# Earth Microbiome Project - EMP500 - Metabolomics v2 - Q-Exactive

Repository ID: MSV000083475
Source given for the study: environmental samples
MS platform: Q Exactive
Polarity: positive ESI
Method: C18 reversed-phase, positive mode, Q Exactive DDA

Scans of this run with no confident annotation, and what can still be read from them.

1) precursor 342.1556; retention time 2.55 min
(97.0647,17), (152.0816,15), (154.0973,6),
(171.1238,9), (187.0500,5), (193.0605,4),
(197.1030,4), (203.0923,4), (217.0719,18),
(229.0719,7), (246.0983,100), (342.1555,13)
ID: Best ion formula, uncertain: C17H20N5O3+. (p = 0.88).
Peak formulas, by exact mass: m/z 97.0647 C6H9O+; m/z 152.0816 C7H10N3O+; m/z 154.0973 C7H12N3O+; m/z 171.1238 C7H15N4O+; m/z 187.0500 C10H7N2O2+; m/z 193.0605 C9H9N2O3+; m/z 197.1030 C8H13N4O2+; m/z 203.0923 C10H11N4O+; m/z 217.0719 C10H9N4O2+; m/z 229.0719 C11H9N4O2+; m/z 246.0983 C11H12N5O2+ (C6H8O lost); m/z 342.1555 precursor

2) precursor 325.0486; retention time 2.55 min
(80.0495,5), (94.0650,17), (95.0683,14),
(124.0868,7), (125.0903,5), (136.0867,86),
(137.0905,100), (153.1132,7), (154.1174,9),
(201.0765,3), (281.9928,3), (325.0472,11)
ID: Low-mass fragments fit 124.0868 C6H10N3+, 94.0650 C6H8N+.

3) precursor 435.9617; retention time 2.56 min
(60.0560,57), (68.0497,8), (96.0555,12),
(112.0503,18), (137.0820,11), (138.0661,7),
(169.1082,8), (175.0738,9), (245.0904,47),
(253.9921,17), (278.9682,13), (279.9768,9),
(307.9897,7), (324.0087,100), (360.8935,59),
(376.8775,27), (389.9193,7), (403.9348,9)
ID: Low-mass fragments fit 169.1082 C7H13N4O+, 138.0661 C6H8N3O+, 137.0820 C6H9N4+, 112.0503 C4H6N3O+, 96.0555 C4H6N3+, 68.0497 C4H6N+. Ranked ion formulas (unconfirmed): C18H13BrCl2N3O+ (score 0.15, explains 75%).

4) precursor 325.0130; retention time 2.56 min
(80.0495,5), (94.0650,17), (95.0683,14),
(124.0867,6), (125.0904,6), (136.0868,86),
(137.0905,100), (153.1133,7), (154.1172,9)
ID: Best ion formula, uncertain: C11H11BrN5O2+. The selected precursor is its M+1 isotope peak.

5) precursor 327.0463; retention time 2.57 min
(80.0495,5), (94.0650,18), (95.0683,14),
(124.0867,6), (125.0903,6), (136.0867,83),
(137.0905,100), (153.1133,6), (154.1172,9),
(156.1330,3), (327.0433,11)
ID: Low-mass fragments fit 124.0867 C6H10N3+, 94.0650 C6H8N+.

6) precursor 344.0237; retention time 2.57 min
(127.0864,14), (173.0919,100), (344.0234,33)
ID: [M+H]+ of C12H14BrN3O4; best candidate, uncertain: manzacidin A, CC1(COC(=O)c2cc(Br)c[nH]2)CC(C(=O)O)N=CN1. (p = 0.66).
Peak formulas, by exact mass: m/z 127.0864 C6H11N2O+; m/z 173.0919 C7H13N2O3+; m/z 344.0234 precursor
Possible structures for C12H14BrN3O4 [M+H]+ (probability): manzacidin A, CC1(COC(=O)c2cc(Br)c[nH]2)CC(C(=O)O)N=CN1: 0.66; CC1(COC(=O)c2ccc(Br)[nH]2)CC(C(=O)O)N=CN1: 0.04; something else: 0.30

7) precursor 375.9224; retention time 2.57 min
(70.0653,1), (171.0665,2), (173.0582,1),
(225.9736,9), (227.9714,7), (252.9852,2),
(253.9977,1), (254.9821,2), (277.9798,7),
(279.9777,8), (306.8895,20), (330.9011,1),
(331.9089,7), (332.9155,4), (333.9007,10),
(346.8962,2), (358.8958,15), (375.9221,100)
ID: Reads as inorganic or metal-containing ion. (p = 0.80)

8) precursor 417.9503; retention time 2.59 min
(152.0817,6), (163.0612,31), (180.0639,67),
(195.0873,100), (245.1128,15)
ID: Best ion formula, uncertain: C12H14Br2N5O2+. A better scan would help confirm this. (p = 0.81).
Peak formulas, by exact mass: m/z 152.0817 C7H10N3O+; m/z 163.0612 C7H7N4O+; m/z 180.0639 C7H8N4O2+•; m/z 195.0873 C8H11N4O2+
Possible structures for C12H13Br2N5O2 [M+H]+ (probability): CN1C(=O)C(=CCCNC(=O)c2cc(Br)c(Br)[nH]2)N=C1N: 0.20; something else: 0.80

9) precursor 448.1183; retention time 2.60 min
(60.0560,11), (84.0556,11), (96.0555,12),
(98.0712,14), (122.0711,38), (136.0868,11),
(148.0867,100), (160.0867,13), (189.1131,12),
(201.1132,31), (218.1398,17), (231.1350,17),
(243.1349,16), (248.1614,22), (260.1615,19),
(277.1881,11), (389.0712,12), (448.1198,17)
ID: Likely formula C17H22BrN9O ([M+H]+, ion C17H23BrN9O+). (p = 0.78).
Peak formulas, by exact mass: m/z 84.0556 C3H6N3+; m/z 96.0555 C4H6N3+; m/z 98.0712 C4H8N3+; m/z 122.0711 C6H8N3+; m/z 136.0868 C7H10N3+; m/z 148.0867 C8H10N3+; m/z 160.0867 C9H10N3+; m/z 189.1131 C10H13N4+; m/z 201.1132 C11H13N4+; m/z 218.1398 C11H16N5+; m/z 231.1350 C11H15N6+; m/z 243.1349 C12H15N6+; m/z 248.1614 C11H18N7+; m/z 260.1615 C12H18N7+; m/z 277.1881 C12H21N8+; m/z 389.0712 C16H18BrN6O+ (CH5N3 lost); m/z 448.1198 precursor
Possible structures for C17H22BrN9O [M+H]+ (probability): NCC1C(CNC(=O)c2cc(Br)c[nH]2)C(c2cnc(N)[nH]2)C1c1cnc(N)[nH]1 (in silico): 0.11; NCC1C(c2cnc(N)[nH]2)C(CNC(=O)c2cc(Br)c[nH]2)C1c1cnc(N)[nH]1 (in silico): 0.03; something else: 0.86

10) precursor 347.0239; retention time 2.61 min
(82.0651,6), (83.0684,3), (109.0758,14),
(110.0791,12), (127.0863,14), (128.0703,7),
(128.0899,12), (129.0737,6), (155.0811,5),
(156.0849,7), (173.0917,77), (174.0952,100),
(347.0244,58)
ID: Low-mass fragments fit 128.0703 C6H10NO2+, 127.0863 C6H11N2O+, 109.0758 C6H9N2+, 82.0651 C5H8N+.

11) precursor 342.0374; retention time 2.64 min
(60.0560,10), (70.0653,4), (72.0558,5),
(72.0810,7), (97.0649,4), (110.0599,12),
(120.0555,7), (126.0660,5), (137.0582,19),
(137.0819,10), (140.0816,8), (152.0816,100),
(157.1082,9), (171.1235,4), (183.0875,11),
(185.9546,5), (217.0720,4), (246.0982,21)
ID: Low-mass fragments fit 152.0816 C7H10N3O+, 140.0816 C6H10N3O+, 137.0819 C6H9N4+, 126.0660 C5H8N3O+, 120.0555 C6H6N3+, 110.0599 C6H8NO+, 72.0810 C4H10N+.

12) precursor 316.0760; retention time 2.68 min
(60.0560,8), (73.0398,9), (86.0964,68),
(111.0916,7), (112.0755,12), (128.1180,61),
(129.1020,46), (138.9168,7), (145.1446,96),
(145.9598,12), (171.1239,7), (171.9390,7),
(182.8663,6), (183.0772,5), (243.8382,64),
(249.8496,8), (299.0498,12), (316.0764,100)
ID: Neutral losses: NH3 to 299.0498. Low-mass fragments fit 112.0755 C6H10NO+, 111.0916 C6H11N2+, 86.0964 C5H12N+, 73.0398 C2H5N2O+. Often a marker: 86.0964 (leucine or isoleucine immonium); isomers are possible.

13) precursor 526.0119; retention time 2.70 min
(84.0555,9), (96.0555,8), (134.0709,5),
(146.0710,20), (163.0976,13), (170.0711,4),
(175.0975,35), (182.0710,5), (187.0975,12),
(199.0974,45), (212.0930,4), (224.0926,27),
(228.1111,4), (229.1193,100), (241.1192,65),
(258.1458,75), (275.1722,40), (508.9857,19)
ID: Neutral losses: NH3 to 508.9857. Low-mass fragments fit 163.0976 C8H11N4+, 146.0710 C8H8N3+, 134.0709 C7H8N3+, 96.0555 C4H6N3+, 84.0555 C3H6N3+.

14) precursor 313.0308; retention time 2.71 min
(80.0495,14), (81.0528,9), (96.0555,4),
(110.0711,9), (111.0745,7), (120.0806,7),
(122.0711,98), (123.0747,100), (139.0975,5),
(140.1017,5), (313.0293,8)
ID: Low-mass fragments fit 110.0711 C5H8N3+, 80.0495 C5H6N+.

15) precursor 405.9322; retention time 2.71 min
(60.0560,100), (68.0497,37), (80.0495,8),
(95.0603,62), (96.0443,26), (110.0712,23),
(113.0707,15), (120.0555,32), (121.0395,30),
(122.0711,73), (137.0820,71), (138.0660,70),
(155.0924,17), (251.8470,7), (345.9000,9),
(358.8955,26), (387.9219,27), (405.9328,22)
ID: Neutral losses: H2O to 387.9219. Low-mass fragments fit 155.0924 C6H11N4O+, 138.0660 C6H8N3O+, 137.0820 C6H9N4+, 122.0711 C6H8N3+, 120.0555 C6H6N3+, 113.0707 C5H9N2O+, 110.0712 C5H8N3+, 96.0443 C5H6NO+, 95.0603 C5H7N2+, 80.0495 C5H6N+, 68.0497 C4H6N+. Often a marker: 110.0712 (histidine immonium); isomers are possible.
